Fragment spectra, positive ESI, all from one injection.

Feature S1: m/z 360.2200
60.0813|19 = C3H10N+
67.0546|7 = C5H7+
69.0703|6 = C5H9+
81.0701|19 = C6H9+
82.0735|4
85.0286|100 = C4H5O2+
93.0700|5 = C7H9+
95.0856|14 = C7H11+
96.0889|5
107.0855|6 = C8H11+
109.1013|15 = C8H13+
119.0857|4 = C9H11+
121.1012|5 = C9H13+
123.1170|6 = C9H15+
130.0864|28 = C6H12NO2+
133.1013|10 = C10H13+
137.1325|5 = C10H17+
138.1361|5
144.1022|6 = C7H14NO2+
151.1119|7 = C10H15O+
253.1416|9
261.1849|5 = C17H25O2+ (CH9NO2S lost)
271.1688|9
289.1795|17
298.2012|6 = C16H28NO4+ (C2H6S lost)
307.1903|15
360.2208|52 = C18H34NO4S+ (precursor)
Assignment: Tentative composition C18H34NO4S+. Confidence 0.81. tR 4.0 min.

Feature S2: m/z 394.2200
71.0859|7 = C5H11+
81.0702|5 = C6H9+
93.0701|4 = C7H9+
95.0857|5 = C7H11+
97.1014|5 = C7H13+
109.1014|5 = C8H13+
121.1014|5 = C9H13+
123.1170|5 = C9H15+
125.0963|6 = C8H13O+
141.1277|5 = C9H17O+
149.0964|8 = C10H13O+
158.0818|5 = C7H12NO3+
165.0914|100 = C10H13O2+
166.0947|4
177.0914|8 = C11H13O2+
189.0914|6 = C12H13O2+
201.1487|8 = C11H21O3+ (C10H11NO3 lost)
203.1069|21 = C13H15O2+ (C8H17NO4 lost)
205.1230|5 = C13H17O2+ (C8H15NO4 lost)
273.1490|5 = C17H21O3+ (C4H11NO3 lost)
273.1849|5 = C18H25O2+ (C3H7NO4 lost)
283.1693|16 = C19H23O2+ (C2H9NO4 lost)
301.1797|27 = C19H25O3+ (C2H7NO3 lost)
376.2129|11 = C21H30NO5+ (H2O lost)
Assignment: Ion C21H32NO6+, likely [M+H]+ of C21H31NO6; structure open. Confidence 0.85. tR 3.7 min.

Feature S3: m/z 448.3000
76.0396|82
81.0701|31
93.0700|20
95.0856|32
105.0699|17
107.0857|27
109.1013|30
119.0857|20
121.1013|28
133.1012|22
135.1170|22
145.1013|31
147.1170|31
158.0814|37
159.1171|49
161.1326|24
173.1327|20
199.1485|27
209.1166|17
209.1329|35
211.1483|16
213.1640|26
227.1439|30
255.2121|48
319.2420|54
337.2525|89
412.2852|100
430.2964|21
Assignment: Small ions: 173.1327 C13H17+, 161.1326 C12H17+, 159.1171 C12H15+, 158.0814 C7H12NO3+, 147.1170 C11H15+, 145.1013 C11H13+, 135.1170 C10H15+, 133.1012 C10H13+, 121.1013 C9H13+, 119.0857 C9H11+, 109.1013 C8H13+, 107.0857 C8H11+, 105.0699 C8H9+, 95.0856 C7H11+, 93.0700 C7H9+, 81.0701 C6H9+, 76.0396 C2H6NO2+. tR 3.9 min.

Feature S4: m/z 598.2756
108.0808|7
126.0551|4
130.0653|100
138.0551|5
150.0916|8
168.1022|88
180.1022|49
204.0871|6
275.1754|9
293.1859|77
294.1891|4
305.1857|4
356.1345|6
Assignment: Small ions: 150.0916 C9H12NO+, 138.0551 C7H8NO2+, 130.0653 C9H8N+, 108.0808 C7H10N+. Commonly read as 130.0653 (indole methylene), though other structures fit. tR 3.7 min.

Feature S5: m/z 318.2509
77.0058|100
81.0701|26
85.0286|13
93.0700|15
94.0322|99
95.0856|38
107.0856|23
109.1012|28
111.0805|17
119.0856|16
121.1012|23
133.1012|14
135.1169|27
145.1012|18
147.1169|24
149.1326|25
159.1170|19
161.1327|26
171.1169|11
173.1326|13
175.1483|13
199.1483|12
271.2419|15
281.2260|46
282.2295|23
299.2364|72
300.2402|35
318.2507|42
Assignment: Ion formula C21H33O2+; adduct and structure open. What was isolated is the M+1 isotope of that ion. Confidence 0.97. tR 4.0 min.

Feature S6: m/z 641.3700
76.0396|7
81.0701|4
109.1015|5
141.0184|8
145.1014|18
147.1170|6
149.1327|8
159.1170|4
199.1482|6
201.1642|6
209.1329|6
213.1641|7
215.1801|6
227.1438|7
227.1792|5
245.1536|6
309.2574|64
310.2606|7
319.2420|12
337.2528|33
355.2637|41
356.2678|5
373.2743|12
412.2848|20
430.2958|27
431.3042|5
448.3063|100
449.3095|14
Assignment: Small ions: 149.1327 C11H17+, 147.1170 C11H15+, 145.1014 C11H13+, 76.0396 C2H6NO2+. tR 3.6 min.

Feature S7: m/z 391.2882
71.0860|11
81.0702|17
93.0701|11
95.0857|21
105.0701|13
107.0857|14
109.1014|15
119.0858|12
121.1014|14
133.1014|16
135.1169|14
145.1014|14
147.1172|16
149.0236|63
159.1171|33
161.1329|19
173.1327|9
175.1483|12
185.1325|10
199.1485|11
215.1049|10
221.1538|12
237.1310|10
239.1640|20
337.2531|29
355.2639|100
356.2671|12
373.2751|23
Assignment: Small ions: 173.1327 C13H17+, 161.1329 C12H17+, 159.1171 C12H15+, 147.1172 C11H15+, 145.1014 C11H13+, 135.1169 C10H15+, 133.1014 C10H13+, 121.1014 C9H13+, 119.0858 C9H11+, 109.1014 C8H13+, 107.0857 C8H11+, 105.0701 C8H9+, 95.0857 C7H11+, 93.0701 C7H9+, 81.0702 C6H9+, 71.0860 C5H11+. tR 3.7 min.

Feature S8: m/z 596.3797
84.0446|13 = C4H6NO+
98.0602|4 = C5H8NO+
126.0551|65 = C6H8NO2+
138.0551|100 = C7H8NO2+
144.0658|20 = C6H10NO3+
166.0865|5 = C9H12NO2+
168.0658|39 = C8H10NO3+
180.1022|10 = C10H14NO2+
186.0764|40 = C8H12NO4+
204.0870|98 = C8H14NO5+
222.0975|4 = C8H16NO6+
295.1438|10
357.2794|6 = C24H37O2+
Assignment: Tentatively CC(=O)NC1C(OC2CC3C4CCC(C(C)CCC(=O)O)C4(C)CCC3C3(C)CCC(O)CC23)OC(CO)C(O)C1O or a related isomer (C32H53NO9, [M+H]+). Likely class: Steroids and steroid derivatives. Confidence 0.52. tR 3.7 min.
Structure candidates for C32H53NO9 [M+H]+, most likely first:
- CC(=O)NC1C(OC2CC3C4CCC(C(C)CCC(=O)O)C4(C)CCC3C3(C)CCC(O)CC23)OC(CO)C(O)C1O, p=11%
- CC(=O)NC1C(OC2CCC3(C)C(C2)CC(O)C2C3CCC3(C)C(C(C)CCC(=O)O)CCC23)OC(CO)C(O)C1O, p=8%
- CC(=O)NC1C(OC2CC3CC(O)CCC3(C)C3CCC4(C)C(C(C)CCC(=O)O)CCC4C23)OC(CO)C(O)C1O, p=5%
- CC(=O)NC1C(OC2CCC3(C)C(CCC4C3CC(O)C3(C)C(C(C)CCC(=O)O)CCC43)C2)OC(CO)C(O)C1O, p=5%
- CC(=O)NC1C(OC2CCC3(C)C(C2)C(O)CC2C4CCC(C(C)CCC(=O)O)C4(C)CCC23)OC(CO)C(O)C1O, p=4%
- something else, p=67%

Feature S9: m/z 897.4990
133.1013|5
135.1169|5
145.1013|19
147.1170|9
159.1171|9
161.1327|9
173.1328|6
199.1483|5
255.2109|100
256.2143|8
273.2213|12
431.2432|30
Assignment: Small ions: 173.1328 C13H17+, 161.1327 C12H17+, 159.1171 C12H15+, 147.1170 C11H15+, 145.1013 C11H13+. tR 4.0 min.

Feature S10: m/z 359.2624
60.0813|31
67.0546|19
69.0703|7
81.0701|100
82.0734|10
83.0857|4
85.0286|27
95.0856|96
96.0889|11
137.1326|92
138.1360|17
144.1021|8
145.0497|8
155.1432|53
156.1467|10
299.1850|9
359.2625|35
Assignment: Small ions: 155.1432 C10H19O+, 144.1021 C7H14NO2+, 137.1326 C10H17+, 95.0856 C7H11+, 85.0286 C4H5O2+, 81.0701 C6H9+, 69.0703 C5H9+, 67.0546 C5H7+, 60.0813 C3H10N+. Commonly read as 85.0286 (the acylcarnitine marker), though other structures fit. tR 3.7 min.

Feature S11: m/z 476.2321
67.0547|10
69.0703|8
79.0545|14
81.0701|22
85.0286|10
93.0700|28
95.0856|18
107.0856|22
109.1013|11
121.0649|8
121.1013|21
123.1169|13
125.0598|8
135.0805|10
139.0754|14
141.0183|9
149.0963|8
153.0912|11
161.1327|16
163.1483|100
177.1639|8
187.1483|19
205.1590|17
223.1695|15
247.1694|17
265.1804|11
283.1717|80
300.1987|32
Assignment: Ranked ion formulas (unconfirmed): C22H38NO8S+, score 0.35. Precursor loses C6H8O6 to 300.1987. Small ions: 163.1483 C12H19+, 161.1327 C12H17+, 149.0963 C10H13O+, 123.1169 C9H15+, 121.1013 C9H13+, 109.1013 C8H13+, 107.0856 C8H11+, 95.0856 C7H11+, 93.0700 C7H9+, 85.0286 C4H5O2+, 81.0701 C6H9+, 79.0545 C6H7+, 69.0703 C5H9+, 67.0547 C5H7+. tR 4.0 min.

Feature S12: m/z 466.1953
81.0702|9 = C6H9+
85.0286|5 = C4H5O2+
85.0651|11 = C5H9O+
93.0699|6 = C7H9+
95.0857|8 = C7H11+
107.0860|5 = C8H11+
109.1012|5 = C8H13+
123.1171|5 = C9H15+
147.1173|6 = C11H15+
161.1331|5 = C12H17+
163.0869|15 = C9H11N2O+
189.1034|6 = C11H13N2O+
239.1181|5 = C15H15N2O+
253.1954|5 = C19H25+
271.2053|7
285.1229|21 = C16H17N2O3+ (C9H11NO3 lost)
289.1781|9 = C16H23N3O2+•
289.2158|8
290.1789|5 = C20H22N2+•
291.1567|5
297.1231|8 = C17H17N2O3+ (C8H11NO3 lost)
304.1177|25 = C16H18NO5+ (C9H10N2O lost)
319.1288|7 = C16H19N2O5+ (C9H9NO lost)
343.1292|6 = C18H19N2O5+ (C7H9NO lost)
389.1500|7 = C23H21N2O4+ (C2H7NO2 lost)
391.1533|8
406.1766|18 = C23H24N3O4+ (C2H4O2 lost)
466.1976|100 = C25H28N3O6+ (precursor)
Assignment: Ion C25H28N3O6+, likely [M+H]+ of C25H27N3O6; structure open. Likely class: Tetrapyrroles and derivatives. Confidence 0.88. tR 3.8 min.
Structure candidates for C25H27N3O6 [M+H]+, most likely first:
- Uroerythrin, C=CC1=C(C)C(=O)N=C1C=c1[nH]c(=Cc2[nH]c(O)c(C)c2CCC(=O)O)c(CCC(=O)O)c1C, p=21%
- C=CC1=C(C)C(=Cc2[nH]c(C=C3NC(=O)C(C)=C3CCC(=O)O)c(CCC(=O)O)c2C)NC1=O, p=18%
- something else, p=61%

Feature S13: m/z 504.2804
60.0813|13 = C3H10N+
69.0703|11 = C5H9+
83.0858|8 = C6H11+
85.0287|100 = C4H5O2+
149.1328|7 = C11H17+
167.1434|7 = C11H19O+
269.1748|18 = C15H25O4+
275.2006|5 = C18H27O2+
328.2485|94 = C18H34NO4+ (C6H8O6 lost)
329.2520|7
504.2809|18 = C24H42NO10+ (precursor)
Assignment: Tentative composition C24H42NO10+. This scan alone may not settle the call. Confidence 0.79. tR 3.6 min.

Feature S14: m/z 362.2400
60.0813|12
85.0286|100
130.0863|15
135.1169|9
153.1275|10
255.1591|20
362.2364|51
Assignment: Small ions: 135.1169 C10H15+, 85.0286 C4H5O2+, 60.0813 C3H10N+. Commonly read as 85.0286 (the acylcarnitine marker), though other structures fit. tR 4.0 min.

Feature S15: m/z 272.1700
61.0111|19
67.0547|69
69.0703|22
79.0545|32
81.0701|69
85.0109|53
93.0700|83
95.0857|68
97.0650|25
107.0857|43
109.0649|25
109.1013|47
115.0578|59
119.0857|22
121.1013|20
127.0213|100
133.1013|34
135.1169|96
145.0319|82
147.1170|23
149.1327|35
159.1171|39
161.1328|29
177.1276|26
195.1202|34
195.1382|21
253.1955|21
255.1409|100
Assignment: Small ions: 149.1327 C11H17+, 121.1013 C9H13+, 109.1013 C8H13+, 109.0649 C7H9O+, 97.0650 C6H9O+, 93.0700 C7H9+, 81.0701 C6H9+, 79.0545 C6H7+, 69.0703 C5H9+, 67.0547 C5H7+. tR 3.6 min.

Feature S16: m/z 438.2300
81.0702|8 = C6H9+
83.0858|5 = C6H11+
85.0286|8 = C4H5O2+
93.0700|6 = C7H9+
95.0857|8 = C7H11+
107.0857|7 = C8H11+
109.1014|6 = C8H13+
121.1013|4 = C9H13+
135.0806|5 = C9H11O+
139.0756|6 = C8H11O2+
146.0603|22 = C9H8NO+
147.1170|5 = C11H15+
149.1328|25 = C11H17+
153.0913|8 = C9H13O2+
163.1484|21 = C12H19+
168.1021|8 = C9H14NO2+
173.1328|11 = C13H17+
180.1021|11 = C10H14NO2+
181.1590|13 = C12H21O+
191.1433|24 = C13H19O+
199.1692|10 = C12H23O2+
207.0656|9 = C11H11O4+
209.1539|64 = C13H21O2+
227.1643|11 = C13H23O3+
245.1750|100 = C13H25O4+ (C8H12NNaOS lost)
246.1783|5
261.1469|5 = C14H22NaO3+ (C7H15NO2S lost)
263.1627|20 = C14H24NaO3+ (C7H13NO2S lost)
Assignment: Tentative composition C21H37NNaO5S+. Another ion of the same compound would help confirm this. Confidence 0.54. tR 3.7 min.

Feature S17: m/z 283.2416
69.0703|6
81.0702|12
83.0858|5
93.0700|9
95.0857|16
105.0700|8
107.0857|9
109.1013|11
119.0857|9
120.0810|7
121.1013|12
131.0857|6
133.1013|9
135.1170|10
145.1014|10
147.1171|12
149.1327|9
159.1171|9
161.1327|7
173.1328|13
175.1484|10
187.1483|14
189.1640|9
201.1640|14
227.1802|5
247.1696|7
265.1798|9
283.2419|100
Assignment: Ranked ion formulas (unconfirmed): C21H31+, score 0.74. Assuming C21H31+: fragments: 227.1802 C17H23+, 201.1640 C15H21+, 189.1640 C14H21+, 187.1483 C14H19+, 175.1484 C13H19+, 173.1328 C13H17+, 161.1327 C12H17+, 159.1171 C12H15+, 149.1327 C11H17+, 147.1171 C11H15+, 145.1014 C11H13+, 135.1170 C10H15+, 133.1013 C10H13+, 131.0857 C10H11+, 121.1013 C9H13+, 119.0857 C9H11+, 109.1013 C8H13+, 107.0857 C8H11+, 105.0700 C8H9+, 95.0857 C7H11+, 93.0700 C7H9+, 83.0858 C6H11+, 81.0702 C6H9+, 69.0703 C5H9+. Precursor loses C4H8 to 227.1802. tR 3.8 min.

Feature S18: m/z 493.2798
81.0713|17
85.0298|15
85.0662|13
95.0869|14
107.0869|9
109.1014|13 = C8H13+
111.0806|20 = C7H11O+
121.1013|11 = C9H13+
133.1015|11 = C10H13+
135.1171|15 = C10H15+
145.1014|11 = C11H13+
147.1171|16 = C11H15+
149.1328|11 = C11H17+
157.1015|9 = C12H13+
159.0292|10 = C6H7O5+
159.1172|13 = C12H15+
161.1328|13 = C12H17+
171.1172|10 = C13H15+
173.1328|9 = C13H17+
185.1328|10 = C14H17+
199.1485|10 = C15H19+
225.1642|9 = C17H21+
255.2110|11 = C19H27+
271.2057|21 = C19H27O+
281.2266|75 = C21H29+
299.2368|100 = C21H31O+ (C6H10O7 lost)
300.2408|9
317.2476|38 = C21H33O2+ (C6H8O6 lost)
Assignment: Tentative composition C27H41O8+. Likely class: Steroids and steroid derivatives. Confidence 0.73. tR 3.7 min.
Structure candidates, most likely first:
- CC(=O)C1CCC2C3CC=C4CC(OC5OC(C(=O)O)C(O)C(O)C5O)CCC4(C)C3CCC12C as [M+H]+ (in silico), p=9%
- 17alpha-hydroxypregnanolone glucuronide, CC(=O)C1(O)CCC2C3CCC4CC(OC5OC(C(=O)O)C(O)C(O)C5O)CCC4(C)C3CCC21C as [M+H-H2O]+, p=3%
- something else, p=88%

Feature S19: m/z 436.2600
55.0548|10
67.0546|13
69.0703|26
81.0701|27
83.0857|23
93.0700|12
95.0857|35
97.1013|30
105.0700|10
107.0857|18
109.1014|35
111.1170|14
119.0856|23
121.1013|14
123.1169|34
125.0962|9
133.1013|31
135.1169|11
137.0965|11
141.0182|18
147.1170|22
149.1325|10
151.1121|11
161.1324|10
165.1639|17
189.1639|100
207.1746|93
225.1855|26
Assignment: Ranked ion formulas (unconfirmed): C26H34N3O3+, score 0.60. Top candidate: [M+H]+ of C26H33N3O3. Assuming C26H34N3O3+: peaks explained: 225.1855 C14H25O2+, 207.1746 C14H23O+, 189.1639 C14H21+, 165.1639 C12H21+, 161.1324 C12H17+, 151.1121 C10H15O+, 149.1325 C11H17+, 147.1170 C11H15+, 137.0965 C9H13O+, 135.1169 C10H15+, 133.1013 C10H13+, 125.0962 C8H13O+, 123.1169 C9H15+, 121.1013 C9H13+, 119.0856 C9H11+, 111.1170 C8H15+, 109.1014 C8H13+, 107.0857 C8H11+, 105.0700 C8H9+, 97.1013 C7H13+, 95.0857 C7H11+, 93.0700 C7H9+, 83.0857 C6H11+, 81.0701 C6H9+, 69.0703 C5H9+, 67.0546 C5H7+, 55.0548 C4H7+. tR 4.0 min.

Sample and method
Species: Homo sapiens
Instrument: Q Exactive
Study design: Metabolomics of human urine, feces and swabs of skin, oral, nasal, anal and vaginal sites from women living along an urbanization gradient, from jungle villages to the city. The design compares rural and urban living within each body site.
Method: C18 positive ESI, Q Exactive
Material: urine
Extract: methanol
Clinical group: healthy
Dataset: Amerindians UrbanizationGradient
